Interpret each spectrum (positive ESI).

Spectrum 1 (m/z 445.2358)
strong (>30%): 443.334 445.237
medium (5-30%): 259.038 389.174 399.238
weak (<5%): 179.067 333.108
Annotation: Ion formula probably C20H39NaO7P+. A better scan would help confirm this. Much of the strong signal is not assigned to this ion. tR 707 s.

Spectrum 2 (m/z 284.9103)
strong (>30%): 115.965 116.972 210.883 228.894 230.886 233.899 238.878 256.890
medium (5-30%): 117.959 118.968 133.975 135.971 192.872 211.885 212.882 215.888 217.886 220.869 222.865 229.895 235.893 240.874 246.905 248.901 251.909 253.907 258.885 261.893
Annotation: Reads as inorganic or metal-containing ion. (p = 0.80). tR 650 s.

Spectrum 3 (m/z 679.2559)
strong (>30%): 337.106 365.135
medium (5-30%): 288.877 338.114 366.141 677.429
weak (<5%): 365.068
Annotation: Ranked ion formulas (unconfirmed): C40H39O10+ (score 0.25, explains 82%); C33H43O15+ (score 0.13, explains 82%). tR 618 s.

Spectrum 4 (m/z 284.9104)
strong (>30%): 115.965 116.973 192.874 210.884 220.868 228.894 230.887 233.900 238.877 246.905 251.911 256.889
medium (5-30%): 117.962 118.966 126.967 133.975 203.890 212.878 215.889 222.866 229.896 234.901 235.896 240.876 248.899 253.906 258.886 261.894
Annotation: Reads as inorganic or metal-containing ion. (p = 0.80). tR 681 s.

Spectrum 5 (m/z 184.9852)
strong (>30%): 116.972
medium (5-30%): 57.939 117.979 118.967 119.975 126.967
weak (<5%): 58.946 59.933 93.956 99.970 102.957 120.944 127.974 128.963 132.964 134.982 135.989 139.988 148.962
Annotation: Reads as inorganic or metal-containing ion. (p = 0.80). tR 733 s.

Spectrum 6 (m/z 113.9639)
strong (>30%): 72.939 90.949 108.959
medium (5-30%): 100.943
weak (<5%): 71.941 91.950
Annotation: Reads as inorganic or metal-containing ion. (p = 0.80). tR 744 s.

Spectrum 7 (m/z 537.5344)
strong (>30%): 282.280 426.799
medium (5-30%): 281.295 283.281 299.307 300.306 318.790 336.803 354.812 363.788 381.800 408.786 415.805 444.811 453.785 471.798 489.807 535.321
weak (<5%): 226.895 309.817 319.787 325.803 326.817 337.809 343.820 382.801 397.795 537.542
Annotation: Tentatively N-[2-(hexadecanoylamino)ethyl]hexadecanamide, CCCCCCCCCCCCCCCC(=O)NCCNC(=O)CCCCCCCCCCCCCCC or a related isomer (C34H68N2O2, [M+H]+). Much of the strong signal is not assigned to this ion. tR 679 s.

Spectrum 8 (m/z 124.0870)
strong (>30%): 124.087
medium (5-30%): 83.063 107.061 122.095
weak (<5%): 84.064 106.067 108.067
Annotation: Composition C6H10N3+; not identified further. tR 731 s.

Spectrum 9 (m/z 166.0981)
strong (>30%): 124.087 [C6H10N3+ loss of C2H2O]
medium (5-30%): 83.061 [C4H7N2+ loss of C4H5NO] 107.061 [C6H7N2+ loss of C2H5NO] 123.088 125.089 148.087 [C8H10N3+ loss of H2O] 166.100
weak (<5%): 96.069 106.064 [C7H8N+ loss of CH4N2O] 108.083 109.077 [C6H9N2+ loss of C2H3NO] 136.095 141.063 149.079 150.064 164.116
Annotation: Ion C8H12N3O+, likely [M+H]+ of C8H11N3O; structure open. (p = 0.88). tR 730 s.

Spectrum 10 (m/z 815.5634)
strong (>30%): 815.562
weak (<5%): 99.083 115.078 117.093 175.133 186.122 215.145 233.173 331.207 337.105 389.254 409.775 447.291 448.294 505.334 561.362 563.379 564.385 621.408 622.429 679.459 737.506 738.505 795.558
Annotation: Ion formula probably C46H81NaO8P+. This ion alone may not settle the call. tR 586 s.

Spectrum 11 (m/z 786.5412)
strong (>30%): 786.540 [C44H78NNaO7P+ precursor]
weak (<5%): 117.092 [C6H13O2+] 157.103 [C12H13+] 175.133 [C9H19O3+] 186.122 215.149 233.173 [C12H25O4+] 313.201 337.105 389.253 390.266 [C23H36NO4+] 445.269 447.297 448.297 505.336 506.351 563.375 621.426 622.423 679.470 737.502 738.499
Annotation: Ion formula probably C44H78NNaO7P+. This ion alone may not settle the call. (p = 0.80). tR 579 s.

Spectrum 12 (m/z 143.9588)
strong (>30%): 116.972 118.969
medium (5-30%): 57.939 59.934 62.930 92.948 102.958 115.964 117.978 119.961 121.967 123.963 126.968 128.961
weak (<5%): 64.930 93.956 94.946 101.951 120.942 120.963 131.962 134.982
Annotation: Reads as inorganic or metal-containing ion. (p = 0.80). tR 733 s.

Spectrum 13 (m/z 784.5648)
strong (>30%): 117.091 [C6H13O2+] 175.134 [C9H19O3+] 186.128 [C13H16N+] 215.146 [C12H23OS+] 313.200 389.252 [C24H37O2S+] 447.293 [C27H43O3S+] 505.329 506.336 563.376 621.422 679.462 737.505
medium (5-30%): 157.102 [C12H13+] 159.139 [C9H19O2+] 233.176 390.245 445.268 [C23H42O6P+] 448.301 503.338 738.499 781.578
Annotation: Ion formula probably C44H83NO6PS+. A better scan would help confirm this. (p = 0.61). tR 575 s.

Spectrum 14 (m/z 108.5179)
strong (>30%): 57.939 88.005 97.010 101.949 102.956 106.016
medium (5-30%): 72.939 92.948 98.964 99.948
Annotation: Reads as inorganic or metal-containing ion. A better scan would help confirm this. (p = 0.74). tR 734 s.

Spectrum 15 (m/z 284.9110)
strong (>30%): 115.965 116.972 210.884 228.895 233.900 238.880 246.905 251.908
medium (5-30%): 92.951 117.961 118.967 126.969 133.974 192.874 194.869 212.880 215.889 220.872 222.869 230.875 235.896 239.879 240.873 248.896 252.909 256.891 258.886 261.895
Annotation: Reads as inorganic or metal-containing ion. (p = 0.80). tR 618 s.

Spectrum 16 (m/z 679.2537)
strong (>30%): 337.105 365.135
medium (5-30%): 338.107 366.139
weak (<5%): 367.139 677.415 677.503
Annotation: Ranked ion formulas (unconfirmed): C40H39O10+ (score 0.12, explains 87%). tR 579 s.

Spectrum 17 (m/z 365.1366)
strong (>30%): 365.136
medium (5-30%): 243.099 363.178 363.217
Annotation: Composition C20H22NaO5+; not identified further. A better scan would help confirm this. tR 712 s.

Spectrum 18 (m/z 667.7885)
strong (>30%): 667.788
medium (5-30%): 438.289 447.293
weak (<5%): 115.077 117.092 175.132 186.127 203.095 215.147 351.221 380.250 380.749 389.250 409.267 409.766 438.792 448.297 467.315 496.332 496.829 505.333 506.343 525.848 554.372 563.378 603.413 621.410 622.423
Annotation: Fragments with one fitting formula: 117.092 C6H13O2+, 115.077 C6H11O2+. tR 666 s.

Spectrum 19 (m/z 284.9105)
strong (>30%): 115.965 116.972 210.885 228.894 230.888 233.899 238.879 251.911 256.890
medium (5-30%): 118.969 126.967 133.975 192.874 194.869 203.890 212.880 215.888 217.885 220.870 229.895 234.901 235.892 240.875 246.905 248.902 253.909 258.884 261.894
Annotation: Reads as inorganic or metal-containing ion. (p = 0.80). tR 713 s.

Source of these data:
Species: Homo sapiens
Instrument: maXis
Preparation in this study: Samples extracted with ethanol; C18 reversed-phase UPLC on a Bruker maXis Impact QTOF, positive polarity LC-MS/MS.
Material: skin swab
Clinical group: healthy late preterm infant
Method: C18 RP-UPLC maXis Impact positive mode
MassIVE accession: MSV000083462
